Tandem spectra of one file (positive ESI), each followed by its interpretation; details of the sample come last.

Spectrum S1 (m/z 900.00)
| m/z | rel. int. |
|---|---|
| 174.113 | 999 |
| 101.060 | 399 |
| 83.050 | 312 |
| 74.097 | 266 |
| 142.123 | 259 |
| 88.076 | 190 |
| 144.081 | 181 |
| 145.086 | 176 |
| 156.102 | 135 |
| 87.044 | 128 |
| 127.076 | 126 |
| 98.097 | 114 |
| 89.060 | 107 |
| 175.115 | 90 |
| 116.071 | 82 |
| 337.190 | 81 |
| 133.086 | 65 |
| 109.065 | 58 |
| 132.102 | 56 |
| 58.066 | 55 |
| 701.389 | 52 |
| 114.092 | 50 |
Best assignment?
By mass alone: 174.113 C8H16NO3+, 156.102 C8H14NO2+, 145.086 C7H13O3+, 144.081 C10H10N+, 142.123 C8H16NO+, 133.086 C6H13O3+, 132.102 C6H14NO2+, 127.076 C7H11O2+, 116.071 C5H10NO2+, 114.092 C6H12NO+, 109.065 C7H9O+, 101.060 C5H9O2+, 98.097 C6H12N+, 89.060 C4H9O2+, 88.076 C4H10NO+, 87.044 C4H7O2+, 83.050 C5H7O+, 74.097 C4H12N+. RT 4.6 min.

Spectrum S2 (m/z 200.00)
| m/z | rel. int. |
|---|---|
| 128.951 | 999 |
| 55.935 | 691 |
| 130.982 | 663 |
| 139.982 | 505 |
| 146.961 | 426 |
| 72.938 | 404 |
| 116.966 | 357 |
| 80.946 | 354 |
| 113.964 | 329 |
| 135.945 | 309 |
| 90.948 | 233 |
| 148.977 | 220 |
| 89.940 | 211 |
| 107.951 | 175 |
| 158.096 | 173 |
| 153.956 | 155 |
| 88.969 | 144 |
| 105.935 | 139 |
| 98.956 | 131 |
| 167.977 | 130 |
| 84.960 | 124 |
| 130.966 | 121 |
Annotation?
Likely inorganic or metal-containing ion. RT 4.6 min.

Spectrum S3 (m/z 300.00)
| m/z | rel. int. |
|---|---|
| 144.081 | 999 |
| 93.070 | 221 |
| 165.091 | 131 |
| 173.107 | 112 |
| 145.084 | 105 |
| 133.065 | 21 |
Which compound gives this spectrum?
By mass alone: 93.070 C7H9+. RT 4.6 min.

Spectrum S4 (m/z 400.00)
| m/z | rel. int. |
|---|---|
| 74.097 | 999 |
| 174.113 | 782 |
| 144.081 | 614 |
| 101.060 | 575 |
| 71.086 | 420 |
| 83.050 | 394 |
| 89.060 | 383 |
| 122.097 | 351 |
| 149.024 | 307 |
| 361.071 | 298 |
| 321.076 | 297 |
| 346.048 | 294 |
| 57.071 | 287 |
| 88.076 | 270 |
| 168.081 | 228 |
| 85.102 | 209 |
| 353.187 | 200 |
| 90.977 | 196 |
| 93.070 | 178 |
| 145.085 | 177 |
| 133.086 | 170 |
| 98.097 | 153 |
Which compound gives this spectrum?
Reads as iron adduct ion (FeC15H17O7Cl+). A better scan would help confirm this. RT 4.6 min.

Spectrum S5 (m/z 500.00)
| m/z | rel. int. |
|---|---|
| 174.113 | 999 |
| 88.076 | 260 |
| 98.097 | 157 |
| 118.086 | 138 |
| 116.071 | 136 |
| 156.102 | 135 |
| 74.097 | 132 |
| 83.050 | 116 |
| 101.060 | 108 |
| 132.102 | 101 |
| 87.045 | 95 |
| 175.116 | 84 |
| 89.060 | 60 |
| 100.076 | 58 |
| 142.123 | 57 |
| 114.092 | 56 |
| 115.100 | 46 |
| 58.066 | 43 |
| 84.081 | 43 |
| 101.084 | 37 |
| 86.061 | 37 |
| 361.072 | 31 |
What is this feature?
By mass alone: 174.113 C8H16NO3+, 156.102 C8H14NO2+, 142.123 C8H16NO+, 132.102 C6H14NO2+, 118.086 C5H12NO2+, 116.071 C5H10NO2+, 114.092 C6H12NO+, 101.060 C5H9O2+, 100.076 C5H10NO+, 98.097 C6H12N+, 89.060 C4H9O2+, 88.076 C4H10NO+, 87.045 C4H7O2+, 83.050 C5H7O+, 74.097 C4H12N+. RT 4.6 min.

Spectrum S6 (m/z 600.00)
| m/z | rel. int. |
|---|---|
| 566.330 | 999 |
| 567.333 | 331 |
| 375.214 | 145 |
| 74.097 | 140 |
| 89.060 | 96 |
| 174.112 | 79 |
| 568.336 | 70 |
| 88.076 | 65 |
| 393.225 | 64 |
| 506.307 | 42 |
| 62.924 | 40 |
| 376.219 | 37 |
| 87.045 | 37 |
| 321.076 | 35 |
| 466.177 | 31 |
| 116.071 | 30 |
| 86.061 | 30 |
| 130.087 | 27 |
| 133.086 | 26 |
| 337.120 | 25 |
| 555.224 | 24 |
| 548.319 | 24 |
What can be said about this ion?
By mass alone: 89.060 C4H9O2+, 88.076 C4H10NO+, 74.097 C4H12N+. RT 4.6 min.

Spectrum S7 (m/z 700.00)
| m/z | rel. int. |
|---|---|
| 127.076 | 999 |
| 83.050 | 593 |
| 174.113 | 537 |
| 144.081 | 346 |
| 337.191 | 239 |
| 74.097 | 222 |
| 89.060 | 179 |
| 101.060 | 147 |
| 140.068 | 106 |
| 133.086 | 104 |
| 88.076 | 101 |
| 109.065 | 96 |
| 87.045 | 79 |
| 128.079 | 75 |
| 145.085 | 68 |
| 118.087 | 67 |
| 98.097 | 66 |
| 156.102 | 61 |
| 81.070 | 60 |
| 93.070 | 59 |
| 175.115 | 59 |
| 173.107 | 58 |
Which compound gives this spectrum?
By mass alone: 174.113 C8H16NO3+, 173.107 C11H13N2+, 156.102 C8H14NO2+, 144.081 C10H10N+, 133.086 C6H13O3+, 127.076 C7H11O2+, 118.087 C5H12NO2+, 109.065 C7H9O+, 101.060 C5H9O2+, 98.097 C6H12N+, 93.070 C7H9+, 89.060 C4H9O2+, 88.076 C4H10NO+, 87.045 C4H7O2+, 83.050 C5H7O+, 81.070 C6H9+, 74.097 C4H12N+. RT 4.6 min.

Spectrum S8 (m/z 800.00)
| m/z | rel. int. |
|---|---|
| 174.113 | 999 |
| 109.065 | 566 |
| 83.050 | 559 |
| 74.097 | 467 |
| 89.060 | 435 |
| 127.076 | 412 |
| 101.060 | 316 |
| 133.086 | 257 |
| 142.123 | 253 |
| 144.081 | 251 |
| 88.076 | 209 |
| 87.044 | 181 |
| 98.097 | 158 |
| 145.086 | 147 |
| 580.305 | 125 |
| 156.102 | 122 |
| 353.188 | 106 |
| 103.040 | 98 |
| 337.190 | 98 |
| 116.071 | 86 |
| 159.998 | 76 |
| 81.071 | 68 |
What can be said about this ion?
By mass alone: 174.113 C8H16NO3+, 156.102 C8H14NO2+, 145.086 C7H13O3+, 144.081 C10H10N+, 142.123 C8H16NO+, 133.086 C6H13O3+, 127.076 C7H11O2+, 116.071 C5H10NO2+, 109.065 C7H9O+, 103.040 C4H7O3+, 101.060 C5H9O2+, 98.097 C6H12N+, 89.060 C4H9O2+, 88.076 C4H10NO+, 87.044 C4H7O2+, 83.050 C5H7O+, 81.071 C6H9+, 74.097 C4H12N+. RT 4.6 min.

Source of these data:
Instrument: Q Exactive HF
Preparation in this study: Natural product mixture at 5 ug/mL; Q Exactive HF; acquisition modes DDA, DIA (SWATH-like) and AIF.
Run type: standard
Dose: 5 ug/mL
Method: data-independent acquisition (DIA/SWATH), Q Exactive HF
Material: mixture of natural product standards
Study: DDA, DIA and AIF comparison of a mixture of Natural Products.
